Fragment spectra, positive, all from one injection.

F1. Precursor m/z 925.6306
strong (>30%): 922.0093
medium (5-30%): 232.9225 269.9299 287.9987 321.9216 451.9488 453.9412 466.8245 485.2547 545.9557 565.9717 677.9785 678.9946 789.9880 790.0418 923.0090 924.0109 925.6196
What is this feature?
Best ion formula, uncertain: C46H94KO15+. This ion alone may not settle the call. Much of the strong signal is not assigned to this ion. It comes off at 7.9 min.

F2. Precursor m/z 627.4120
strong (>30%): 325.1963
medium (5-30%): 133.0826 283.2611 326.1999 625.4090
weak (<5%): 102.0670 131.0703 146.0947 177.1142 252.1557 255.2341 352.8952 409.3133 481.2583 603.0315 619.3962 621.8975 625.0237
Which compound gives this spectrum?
Ion C32H60NaO10+, likely [2M+Na]+ of C16H30O5; structure open. This ion alone may not settle the call. It comes off at 6.7 min.
Fragment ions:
- 283.2611: C18H35O2+

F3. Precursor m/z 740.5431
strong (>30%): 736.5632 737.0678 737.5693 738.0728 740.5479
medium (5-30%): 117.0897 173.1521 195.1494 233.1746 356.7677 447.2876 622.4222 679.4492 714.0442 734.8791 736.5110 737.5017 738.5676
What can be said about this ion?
Best ion formula, uncertain: C38H79NO10P+. This ion alone may not settle the call. Much of the strong signal is not assigned to this ion. It comes off at 9.8 min.

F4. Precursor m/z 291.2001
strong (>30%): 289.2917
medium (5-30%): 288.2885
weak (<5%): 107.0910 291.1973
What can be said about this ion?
Best ion formula, uncertain: C15H31O3S+. This scan alone may not settle the call. Much of the strong signal is not assigned to this ion. It comes off at 4.7 min.

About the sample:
Sample origin: Homo sapiens
MS platform: maXis
Preparation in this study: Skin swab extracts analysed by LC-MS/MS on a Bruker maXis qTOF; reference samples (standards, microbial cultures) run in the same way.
Material: skin swab
Project: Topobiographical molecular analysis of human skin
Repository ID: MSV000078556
